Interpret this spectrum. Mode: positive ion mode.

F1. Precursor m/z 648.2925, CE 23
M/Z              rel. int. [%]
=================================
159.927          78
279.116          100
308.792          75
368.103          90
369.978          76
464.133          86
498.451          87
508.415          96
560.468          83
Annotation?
[M+Na]+ of C30H47N3O9S; a weak lead is LTC4, CCCCCC=CCC=CC=CC=CC(SCC(NC(=O)CCC(N)C(=O)O)C(=O)NCC(=O)O)C(O)CCCC(=O)O or something close to it. Some main peaks are unassigned, so the spectrum may be mixed. Retention time: 71 s.

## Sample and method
Organism: Homo sapiens
Acquired on: Thermo Orbitrap Exploris 240
Preparation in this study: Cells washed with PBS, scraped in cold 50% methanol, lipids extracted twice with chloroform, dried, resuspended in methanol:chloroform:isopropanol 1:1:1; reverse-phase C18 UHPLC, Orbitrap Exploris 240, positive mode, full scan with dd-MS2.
Sample: treatment: HCMV infection (TB40/E-GFP); material: cultured fibroblast cells; strain: HFF-hTERT fibroblasts; time: 72 hours post infection; chromatography: Reversed phase; Phenomenex Kinetex C18 (100 x 2.1mm,2.6um)
Data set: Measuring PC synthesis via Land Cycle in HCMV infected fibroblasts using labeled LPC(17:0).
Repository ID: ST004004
